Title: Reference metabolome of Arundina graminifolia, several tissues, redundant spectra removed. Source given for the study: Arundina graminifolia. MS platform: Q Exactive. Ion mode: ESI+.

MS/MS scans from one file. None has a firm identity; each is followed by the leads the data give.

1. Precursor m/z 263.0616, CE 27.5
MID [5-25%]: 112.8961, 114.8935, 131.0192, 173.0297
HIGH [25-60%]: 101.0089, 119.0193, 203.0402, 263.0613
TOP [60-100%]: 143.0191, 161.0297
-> Neutral losses: C2H4O2 to 203.0402, C6H10O5 to 101.0089. Formula: undetermined. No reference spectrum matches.

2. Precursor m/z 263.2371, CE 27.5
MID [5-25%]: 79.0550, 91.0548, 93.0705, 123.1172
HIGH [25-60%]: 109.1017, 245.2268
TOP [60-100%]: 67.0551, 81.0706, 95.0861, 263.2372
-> The ion is C18H31O+. Class: Fatty Acyls.
Annotated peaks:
67.0551: C5H7+
79.0550: C6H7+
81.0706: C6H9+
91.0548: C7H7+
93.0705: C7H9+
95.0861: C7H11+
109.1017: C8H13+
123.1172: C9H15+
245.2268: C18H29+
263.2372: C18H31O+ precursor

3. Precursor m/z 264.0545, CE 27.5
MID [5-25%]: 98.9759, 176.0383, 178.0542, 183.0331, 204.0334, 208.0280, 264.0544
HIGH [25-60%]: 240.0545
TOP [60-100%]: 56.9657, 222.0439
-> Probably not a sample metabolite as such: calcium adduct ion, CaC11H14NO4+.

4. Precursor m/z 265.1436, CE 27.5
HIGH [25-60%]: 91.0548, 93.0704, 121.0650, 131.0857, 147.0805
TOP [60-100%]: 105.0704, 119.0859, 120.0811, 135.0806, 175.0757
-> Neutral losses: C6H10O4 to 119.0859. Small ions: 147.0805 C10H11O+, 135.0806 C9H11O+, 131.0857 C10H11+, 121.0650 C8H9O+, 120.0811 C8H10N+, 119.0859 C9H11+, 105.0704 C8H9+, 93.0704 C7H9+, 91.0548 C7H7+. Possible markers: 120.0811 (phenylalanine immonium), 91.0548 (benzyl or tropylium). Formula: undetermined. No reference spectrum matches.

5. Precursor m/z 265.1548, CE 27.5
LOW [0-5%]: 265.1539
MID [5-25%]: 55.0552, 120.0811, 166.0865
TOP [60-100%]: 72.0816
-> [M+H]+ of C14H20N2O3; probably Valylphenylalanine, CC(C)C(N)C(=O)NC(Cc1ccccc1)C(=O)O or a near isomer.
Possible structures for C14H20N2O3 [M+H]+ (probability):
Valylphenylalanine, CC(C)C(N)C(=O)NC(Cc1ccccc1)C(=O)O 0.77
not listed 0.23
Annotated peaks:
55.0552: C4H7+
72.0816: C4H10N+
120.0811: C8H10N+
166.0865: C9H12NO2+
265.1539: C14H21N2O3+ precursor

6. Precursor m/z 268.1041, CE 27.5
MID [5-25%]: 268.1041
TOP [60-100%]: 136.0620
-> [M+H]+ of C10H13N5O4, probably Adenosine, Nc1ncnc2c1ncn2C1OC(CO)C(O)C1O.
Possible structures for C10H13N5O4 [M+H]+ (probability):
Adenosine, Nc1ncnc2c1ncn2C1OC(CO)C(O)C1O 0.84
not listed 0.16
Annotated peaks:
136.0620: C5H6N5+ protonated adenine
268.1041: C10H14N5O4+ precursor

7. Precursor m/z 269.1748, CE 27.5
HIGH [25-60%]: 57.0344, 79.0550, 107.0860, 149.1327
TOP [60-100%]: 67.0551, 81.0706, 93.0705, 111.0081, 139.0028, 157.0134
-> The ion is C15H25O4+.
Annotated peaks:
57.0344: C3H5O+
67.0551: C5H7+
79.0550: C6H7+
81.0706: C6H9+
93.0705: C7H9+
107.0860: C8H11+
111.0081: C5H3O3+
149.1327: C11H17+

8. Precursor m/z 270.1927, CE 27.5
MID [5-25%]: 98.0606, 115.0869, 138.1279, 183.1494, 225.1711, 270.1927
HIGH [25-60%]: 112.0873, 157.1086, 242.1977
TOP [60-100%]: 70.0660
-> Tentatively cyclo(L-Leu-Arg), CC(C)CC1NC(=O)C(CCCNC(=N)N)NC1=O or a related isomer (C12H23N5O2, [M+H]+). Class: Carboxylic acids and derivatives.
Possible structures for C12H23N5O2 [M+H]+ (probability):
cyclo(L-Leu-Arg), CC(C)CC1NC(=O)C(CCCNC(=N)N)NC1=O 0.52
CCC(C)C1NC(=O)C(CCCNC(=N)N)NC1=O (in silico) 0.05
not listed 0.43
Annotated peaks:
70.0660: C4H8N+
98.0606: C5H8NO+
112.0873: C5H10N3+
115.0869: C5H11N2O+
138.1279: C9H16N+
157.1086: C6H13N4O+
183.1494: C10H19N2O+
225.1711: C11H21N4O+
242.1977: C11H24N5O+
270.1927: C12H24N5O2+ precursor

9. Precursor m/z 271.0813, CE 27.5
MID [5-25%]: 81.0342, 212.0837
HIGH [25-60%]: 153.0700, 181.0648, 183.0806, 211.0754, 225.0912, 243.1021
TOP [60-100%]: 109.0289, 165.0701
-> Neutral losses: C6H10O5 to 109.0289. Small ions: 109.0289 C6H5O2+. Formula: undetermined. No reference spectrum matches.

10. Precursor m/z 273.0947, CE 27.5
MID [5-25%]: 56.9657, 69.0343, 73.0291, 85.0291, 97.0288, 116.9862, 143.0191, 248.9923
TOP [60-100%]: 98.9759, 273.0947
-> Small ions: 97.0288 C5H5O2+, 85.0291 C4H5O2+, 73.0291 C3H5O2+. Formula: undetermined. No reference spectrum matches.

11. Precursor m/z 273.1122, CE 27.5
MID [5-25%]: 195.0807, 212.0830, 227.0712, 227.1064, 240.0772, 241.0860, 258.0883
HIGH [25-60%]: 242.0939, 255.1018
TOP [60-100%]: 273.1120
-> Likely formula C16H16O4 ([M+H]+, ion C16H17O4+). Class: Phenanthrenes and derivatives.
Annotated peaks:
195.0807: C14H11O+
212.0830: C14H12O2+•
227.0712: C14H11O3+
227.1064: C15H15O2+
241.0860: C15H13O3+
242.0939: C15H14O3+•
255.1018: C16H15O3+
273.1120: C16H17O4+ precursor

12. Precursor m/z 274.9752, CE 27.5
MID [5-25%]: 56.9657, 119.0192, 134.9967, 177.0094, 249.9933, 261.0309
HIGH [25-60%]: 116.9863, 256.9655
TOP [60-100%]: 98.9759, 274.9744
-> Likely inorganic or metal-containing ion.

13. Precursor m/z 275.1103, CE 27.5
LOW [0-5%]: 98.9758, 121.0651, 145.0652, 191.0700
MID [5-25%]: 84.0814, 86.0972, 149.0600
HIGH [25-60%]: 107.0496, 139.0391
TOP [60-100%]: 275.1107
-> Small ions: 121.0651 C8H9O+, 107.0496 C7H7O+, 86.0972 C5H12N+, 84.0814 C5H10N+. Formula: undetermined. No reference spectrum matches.

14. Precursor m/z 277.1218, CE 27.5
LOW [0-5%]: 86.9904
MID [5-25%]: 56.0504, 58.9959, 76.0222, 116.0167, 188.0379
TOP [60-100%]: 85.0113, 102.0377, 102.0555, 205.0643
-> Tentative composition C11H21N2O4S+.
Annotated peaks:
56.0504: C3H6N+
58.9959: C2H3S+
76.0222: C2H6NS+
85.0113: C4H5S+
86.9904: C3H3OS+
102.0377: C4H8NS+
102.0555: C4H8NO2+
116.0167: C4H6NOS+
188.0379: C7H10NO3S+
205.0643: C7H13N2O3S+

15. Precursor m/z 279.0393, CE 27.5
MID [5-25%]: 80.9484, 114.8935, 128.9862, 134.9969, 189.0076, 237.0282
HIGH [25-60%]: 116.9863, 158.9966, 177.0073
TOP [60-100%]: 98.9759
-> Probably not a sample metabolite as such: calcium adduct ion, CaC8H15O8+.

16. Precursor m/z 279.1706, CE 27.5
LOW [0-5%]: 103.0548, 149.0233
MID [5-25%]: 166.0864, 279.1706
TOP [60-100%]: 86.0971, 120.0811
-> Tentatively H-Leu-Phe-OH, CC(C)CC(N)C(=O)NC(Cc1ccccc1)C(=O)O or a related isomer (C15H22N2O3, [M+H]+). Class: Carboxylic acids and derivatives.
Possible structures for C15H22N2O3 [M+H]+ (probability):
H-Leu-Phe-OH, CC(C)CC(N)C(=O)NC(Cc1ccccc1)C(=O)O 0.53
H-Ile-Phe, CCC(C)C(N)C(=O)NC(Cc1ccccc1)C(=O)O 0.06
not listed 0.41
Annotated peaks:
86.0971: C5H12N+
103.0548: C8H7+
120.0811: C8H10N+
166.0864: C9H12NO2+
279.1706: C15H23N2O3+ precursor

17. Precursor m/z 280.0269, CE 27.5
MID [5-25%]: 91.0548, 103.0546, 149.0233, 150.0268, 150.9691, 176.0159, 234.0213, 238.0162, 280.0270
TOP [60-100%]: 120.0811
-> Probably not a sample metabolite as such: iron adduct ion, FeC11H14NO4+.

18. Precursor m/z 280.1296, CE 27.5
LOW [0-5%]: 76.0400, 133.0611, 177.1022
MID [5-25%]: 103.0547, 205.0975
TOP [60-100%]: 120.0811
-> [M+H]+ of C13H17N3O4; probably Phe-Gly-Gly, NC(Cc1ccccc1)C(=O)NCC(=O)NCC(=O)O or a near isomer. Class: Polypeptides.
Possible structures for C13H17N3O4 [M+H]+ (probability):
Phe-Gly-Gly, NC(Cc1ccccc1)C(=O)NCC(=O)NCC(=O)O 0.73
not listed 0.27
Annotated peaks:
103.0547: C8H7+
120.0811: C8H10N+
205.0975: C11H13N2O2+

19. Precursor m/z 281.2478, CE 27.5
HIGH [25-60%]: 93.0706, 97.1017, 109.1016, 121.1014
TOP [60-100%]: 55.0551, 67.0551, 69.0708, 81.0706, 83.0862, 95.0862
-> The ion is C18H33O2+.
Annotated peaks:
55.0551: C4H7+
67.0551: C5H7+
69.0708: C5H9+
81.0706: C6H9+
83.0862: C6H11+
93.0706: C7H9+
95.0862: C7H11+
97.1017: C7H13+
109.1016: C8H13+
121.1014: C9H13+

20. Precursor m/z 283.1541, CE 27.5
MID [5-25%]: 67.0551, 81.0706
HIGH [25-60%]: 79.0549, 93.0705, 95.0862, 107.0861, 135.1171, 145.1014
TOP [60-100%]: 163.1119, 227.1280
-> Likely formula C15H22O5 ([M+H]+, ion C15H23O5+).
Annotated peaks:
67.0551: C5H7+
79.0549: C6H7+
81.0706: C6H9+
93.0705: C7H9+
95.0862: C7H11+
107.0861: C8H11+
135.1171: C10H15+
145.1014: C11H13+
163.1119: C11H15O+
227.1280: C12H19O4+

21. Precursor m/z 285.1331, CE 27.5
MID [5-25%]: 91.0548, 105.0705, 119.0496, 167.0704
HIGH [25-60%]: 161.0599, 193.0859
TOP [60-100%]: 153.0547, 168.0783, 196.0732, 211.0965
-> Likely formula C14H20O6 ([M+H]+, ion C14H21O6+).
Annotated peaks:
91.0548: C7H7+
105.0705: C8H9+
119.0496: C8H7O+
153.0547: C8H9O3+
167.0704: C9H11O3+
168.0783: C9H12O3+•
193.0859: C11H13O3+
196.0732: C10H12O4+•
211.0965: C11H15O4+

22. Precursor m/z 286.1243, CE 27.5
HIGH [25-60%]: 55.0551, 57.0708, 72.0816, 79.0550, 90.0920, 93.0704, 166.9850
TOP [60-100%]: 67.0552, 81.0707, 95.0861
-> Small ions: 95.0861 C7H11+, 93.0704 C7H9+, 90.0920 C4H12NO+. Formula: undetermined. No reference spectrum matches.

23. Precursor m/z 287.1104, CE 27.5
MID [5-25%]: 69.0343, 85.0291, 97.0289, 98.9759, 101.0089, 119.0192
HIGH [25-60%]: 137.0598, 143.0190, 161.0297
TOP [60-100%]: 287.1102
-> Small ions: 97.0289 C5H5O2+, 85.0291 C4H5O2+. Formula: undetermined. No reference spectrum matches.

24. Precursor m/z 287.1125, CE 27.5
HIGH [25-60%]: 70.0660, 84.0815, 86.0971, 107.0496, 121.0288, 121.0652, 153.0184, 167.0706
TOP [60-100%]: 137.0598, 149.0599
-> Neutral losses: C6H12O6 to 107.0496. Small ions: 121.0652 C8H9O+, 107.0496 C7H7O+, 86.0971 C5H12N+, 84.0815 C5H10N+. Possible markers: 86.0971 (leucine or isoleucine immonium), 84.0815 (lysine or pipecolate immonium). Formula: undetermined. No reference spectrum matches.

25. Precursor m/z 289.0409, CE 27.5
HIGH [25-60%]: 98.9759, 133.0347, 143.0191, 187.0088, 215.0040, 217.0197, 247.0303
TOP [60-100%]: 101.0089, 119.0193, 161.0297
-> Neutral losses: C2H2O to 247.0303. Formula: undetermined. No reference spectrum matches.

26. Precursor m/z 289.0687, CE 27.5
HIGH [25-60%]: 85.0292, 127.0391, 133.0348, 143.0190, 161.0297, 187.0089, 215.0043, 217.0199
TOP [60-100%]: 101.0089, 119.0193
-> Small ions: 127.0391 C6H7O3+, 85.0292 C4H5O2+. Formula: undetermined. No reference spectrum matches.

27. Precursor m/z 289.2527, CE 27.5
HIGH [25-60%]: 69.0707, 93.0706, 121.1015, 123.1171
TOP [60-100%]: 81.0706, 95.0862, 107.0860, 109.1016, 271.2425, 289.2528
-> Likely formula C20H34O2 ([M+H-H2O]+, ion C20H33O+). Class: Fatty Acyls.
Annotated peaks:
69.0707: C5H9+
81.0706: C6H9+
93.0706: C7H9+
95.0862: C7H11+
107.0860: C8H11+
109.1016: C8H13+
121.1015: C9H13+
123.1171: C9H15+
271.2425: C20H31+
289.2528: C20H33O+ precursor

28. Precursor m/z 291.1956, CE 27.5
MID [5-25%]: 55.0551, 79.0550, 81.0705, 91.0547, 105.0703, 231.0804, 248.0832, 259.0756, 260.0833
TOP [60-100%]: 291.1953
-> The ion is C18H27O3+.
Possible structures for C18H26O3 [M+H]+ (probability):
oxabolone, CC12CCC3C4CCC(=O)C(O)=C4CCC3C1CCC2O 0.06
CC12C=CC(=O)CC1CCC1C2OCC2(C)C(O)CCC12 0.04
CC12CCCC1C1CCC3=CC(=O)C(O)(O)CC3C1CC2 0.04
not listed 0.86
Annotated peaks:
55.0551: C4H7+
79.0550: C6H7+
81.0705: C6H9+
91.0547: C7H7+
105.0703: C8H9+
291.1953: C18H27O3+ precursor

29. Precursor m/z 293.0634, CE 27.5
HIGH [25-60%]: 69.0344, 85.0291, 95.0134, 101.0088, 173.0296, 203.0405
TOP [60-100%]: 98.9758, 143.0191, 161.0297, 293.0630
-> Small ions: 95.0134 C5H3O2+, 85.0291 C4H5O2+. Formula: undetermined. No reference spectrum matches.

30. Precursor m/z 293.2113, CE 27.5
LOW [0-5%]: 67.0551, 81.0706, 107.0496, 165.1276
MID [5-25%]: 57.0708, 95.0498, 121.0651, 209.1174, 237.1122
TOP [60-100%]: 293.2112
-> The ion is C18H29O3+.
Annotated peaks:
57.0708: C4H9+
67.0551: C5H7+
81.0706: C6H9+
95.0498: C6H7O+
107.0496: C7H7O+
121.0651: C8H9O+
165.1276: C11H17O+
209.1174: C12H17O3+
293.2112: C18H29O3+ precursor

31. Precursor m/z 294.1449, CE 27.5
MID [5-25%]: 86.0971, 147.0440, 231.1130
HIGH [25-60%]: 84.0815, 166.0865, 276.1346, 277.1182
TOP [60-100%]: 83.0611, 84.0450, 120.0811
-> Tentatively Gln-Phe, NC(=O)CCC(N)C(=O)NC(Cc1ccccc1)C(=O)O or a related isomer (C14H19N3O4, [M+H]+). Class: Carboxylic acids and derivatives.
Possible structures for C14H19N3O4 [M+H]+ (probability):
Gln-Phe, NC(=O)CCC(N)C(=O)NC(Cc1ccccc1)C(=O)O 0.68
not listed 0.32
Annotated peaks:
83.0611: C4H7N2+
84.0450: C4H6NO+
84.0815: C5H10N+
86.0971: C5H12N+
120.0811: C8H10N+
147.0440: C9H7O2+
166.0865: C9H12NO2+
231.1130: C13H15N2O2+
276.1346: C14H18N3O3+
277.1182: C14H17N2O4+

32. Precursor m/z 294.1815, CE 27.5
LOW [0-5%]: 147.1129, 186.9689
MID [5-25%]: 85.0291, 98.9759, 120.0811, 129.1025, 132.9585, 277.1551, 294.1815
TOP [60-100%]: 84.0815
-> Tentatively Lysylphenylalanine, NCCCCC(N)C(=O)NC(Cc1ccccc1)C(=O)O or a related isomer (C15H23N3O3, [M+H]+).
Possible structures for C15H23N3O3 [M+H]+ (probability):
Lysylphenylalanine, NCCCCC(N)C(=O)NC(Cc1ccccc1)C(=O)O 0.55
phenylalanyllysine, NCCCCC(NC(=O)C(N)Cc1ccccc1)C(=O)O 0.06
not listed 0.39
Annotated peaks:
84.0815: C5H10N+
85.0291: C4H5O2+
120.0811: C8H10N+
129.1025: C6H13N2O+
147.1129: C6H15N2O2+
277.1551: C15H21N2O3+
294.1815: C15H24N3O3+ precursor

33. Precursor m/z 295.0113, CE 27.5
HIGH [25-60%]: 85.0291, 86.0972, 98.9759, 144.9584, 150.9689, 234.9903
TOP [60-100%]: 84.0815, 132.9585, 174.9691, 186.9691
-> Neutral losses: C2H4O2 to 234.9903, C6H10O5 to 132.9585. Small ions: 86.0972 C5H12N+, 85.0291 C4H5O2+, 84.0815 C5H10N+. Possible markers: 86.0972 (leucine or isoleucine immonium), 84.0815 (lysine or pipecolate immonium). Formula: undetermined. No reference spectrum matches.

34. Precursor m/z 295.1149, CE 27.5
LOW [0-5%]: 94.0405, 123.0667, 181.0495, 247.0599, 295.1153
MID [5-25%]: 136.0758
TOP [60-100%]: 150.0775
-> Tentative composition C11H15N6O4+.
Possible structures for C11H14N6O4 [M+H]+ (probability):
CNc1ncnc2c1ncn2C1OC(C(=O)O)C(N)C1O 0.17
CC(O)C(NC(=O)N(C)c1ncnc2nc[nH]c12)C(=O)O 0.04
not listed 0.79
Annotated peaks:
136.0758: C8H10NO+
150.0775: C6H8N5+
295.1153: C11H15N6O4+ precursor
